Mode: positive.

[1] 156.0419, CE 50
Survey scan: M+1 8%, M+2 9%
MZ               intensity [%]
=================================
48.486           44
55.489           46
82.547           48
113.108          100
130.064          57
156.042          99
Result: Ion formula C5H11KNO2+; adduct and structure open. Another ion of the same compound would help confirm this. Much of the strong signal is not assigned to this ion. Observed at 7.8 min.

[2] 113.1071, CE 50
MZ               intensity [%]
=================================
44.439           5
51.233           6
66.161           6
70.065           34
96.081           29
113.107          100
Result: Ion formula C6H13N2+; adduct and structure open. Observed at 9.6 min.
Assigned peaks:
- 113.107 precursor
- 96.081 C6H10N+ (NH3 lost)
- 70.065 C4H8N+ (C2H5N lost)
Possible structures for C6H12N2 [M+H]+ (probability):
- 2,4,5-trimethyl-2,3-dihydro-1H-imidazole, CC1=C(C)NC(C)N1 0.06
- 5,6-dimethyl-1,2,3,6-tetrahydropyrazine, CC1=NCCNC1C 0.06
- 1,2,3,6,7,8-hexahydro-1,4-diazocine, C1=NCCNCCC1 0.06
- 1-[(2R)-pyrrolidin-2-yl]ethanimine, CC(=N)C1CCCN1 0.03
- other 0.79

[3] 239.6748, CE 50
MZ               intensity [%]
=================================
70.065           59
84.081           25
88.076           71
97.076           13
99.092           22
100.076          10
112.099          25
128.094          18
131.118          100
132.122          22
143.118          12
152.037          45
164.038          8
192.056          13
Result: No annotation. Observed at 9.7 min.

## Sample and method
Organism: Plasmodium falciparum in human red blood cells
Instrument: Thermo Orbitrap Exploris 240
Sample: time: 12 h; health: infected; material: red blood cells; strain: PfD7-GFP; dose: 41 µM; chromatography: HILIC; Atlantis Premier BEH Z-HILIC (100 x 2.1mm, 1.7um)
Project: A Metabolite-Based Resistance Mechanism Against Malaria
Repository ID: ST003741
